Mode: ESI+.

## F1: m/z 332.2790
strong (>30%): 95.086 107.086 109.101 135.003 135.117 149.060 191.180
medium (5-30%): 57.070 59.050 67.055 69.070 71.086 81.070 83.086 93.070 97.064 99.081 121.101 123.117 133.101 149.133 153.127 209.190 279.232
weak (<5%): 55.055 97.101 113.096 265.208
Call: Tentative composition C18H38NO4+. It comes off at 5.6 min.
Peak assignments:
- 55.055: C4H7+
- 57.070: C4H9+
- 59.050: C3H7O+
- 67.055: C5H7+
- 69.070: C5H9+
- 71.086: C5H11+
- 81.070: C6H9+
- 83.086: C6H11+
- 93.070: C7H9+
- 95.086: C7H11+
- 97.064: C6H9O+
- 99.081: C6H11O+
- 107.086: C8H11+
- 109.101: C8H13+
- 113.096: C7H13O+
- 121.101: C9H13+
- 123.117: C9H15+
- 133.101: C10H13+
- 135.117: C10H15+
- 149.133: C11H17+
- 153.127: C10H17O+
- 279.232: C18H31O2+ (2 H2O + NH3 lost)
Ranked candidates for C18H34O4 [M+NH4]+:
- CC(C)CC(C)(C#CC(C)(CC(C)C)OCCO)OCCO, p=0.20
- not listed, p=0.80

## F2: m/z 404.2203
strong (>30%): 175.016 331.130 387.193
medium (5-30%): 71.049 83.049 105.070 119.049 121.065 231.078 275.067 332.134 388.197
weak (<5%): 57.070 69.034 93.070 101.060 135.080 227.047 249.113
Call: Likely metal adduct ion. It comes off at 5.5 min.

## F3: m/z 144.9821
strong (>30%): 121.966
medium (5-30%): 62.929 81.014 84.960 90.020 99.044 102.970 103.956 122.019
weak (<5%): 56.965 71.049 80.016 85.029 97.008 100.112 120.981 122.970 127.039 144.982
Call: Likely inorganic or metal-containing ion. It comes off at 5.5 min.

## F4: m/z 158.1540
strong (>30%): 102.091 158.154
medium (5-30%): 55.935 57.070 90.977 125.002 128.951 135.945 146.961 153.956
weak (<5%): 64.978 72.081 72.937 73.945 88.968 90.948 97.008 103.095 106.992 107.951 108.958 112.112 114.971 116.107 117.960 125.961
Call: Likely formula C9H19NO ([M+H]+, ion C9H20NO+). It comes off at 5.5 min.

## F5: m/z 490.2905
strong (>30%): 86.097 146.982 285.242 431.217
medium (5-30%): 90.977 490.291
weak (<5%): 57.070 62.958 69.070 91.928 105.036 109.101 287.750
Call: Tentatively the lipid LPC 14:0 (C22H46NO7P, [M+Na]+). It comes off at 5.6 min.
Peak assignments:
- 57.070: C4H9+
- 86.097: C5H12N+
- 146.982: C2H5NaO4P+
- 285.242: C17H33O3+
- 431.217: C19H37NaO7P+ (C3H9N lost)
- 490.291: C22H46NNaO7P+ (precursor)

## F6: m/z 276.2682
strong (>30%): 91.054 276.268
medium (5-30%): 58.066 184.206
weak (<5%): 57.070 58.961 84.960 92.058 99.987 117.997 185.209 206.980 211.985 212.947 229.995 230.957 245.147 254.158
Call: [M]+ of C19H34N; a weak lead is Benzyl-dimethyl-decylammonium, CCCCCCCCCC[N+](C)(C)Cc1ccccc1 or something close to it. It comes off at 5.5 min.
Peak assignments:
- 58.066: C3H8N+
- 91.054: C7H7+
- 184.206: C12H26N+ (C7H8 lost)
- 276.268: C19H34N+ (precursor)
Ranked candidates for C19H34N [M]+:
- Benzyl-dimethyl-decylammonium, CCCCCCCCCC[N+](C)(C)Cc1ccccc1, p=0.60
- not listed, p=0.40

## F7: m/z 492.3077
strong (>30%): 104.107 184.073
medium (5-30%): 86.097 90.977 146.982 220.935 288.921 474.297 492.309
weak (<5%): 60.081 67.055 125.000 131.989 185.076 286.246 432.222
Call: Tentatively the lipid LPC 16:2 (C24H46NO7P, [M+H]+). It comes off at 5.5 min.
Peak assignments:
- 60.081: C3H10N+
- 86.097: C5H12N+
- 104.107: C5H14NO+
- 125.000: C2H6O4P+
- 184.073: C5H15NO4P+
- 474.297: C24H45NO6P+ (H2O lost)
- 492.309: C24H47NO7P+ (precursor)

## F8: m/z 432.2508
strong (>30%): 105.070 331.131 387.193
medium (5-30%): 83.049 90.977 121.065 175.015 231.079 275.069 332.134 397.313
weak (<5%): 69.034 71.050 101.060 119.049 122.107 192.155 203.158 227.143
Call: Probably CAR 16:3, C23H39NO4, as [M+K]+. Another ion of the same compound would help confirm this. It comes off at 5.5 min.
Peak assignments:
- 71.050: C4H7O+
- 83.049: C5H7O+
- 101.060: C5H9O2+
- 105.070: C8H9+
- 119.049: C8H7O+
- 121.065: C8H9O+
- 175.015: C8H8KO2+
- 227.143: C16H19O+
- 231.079: C12H16KO2+
- 275.069: C13H16KO4+
- 331.131: C17H24KO4+
- 387.193: C21H32KO4+ (C2H7N lost)
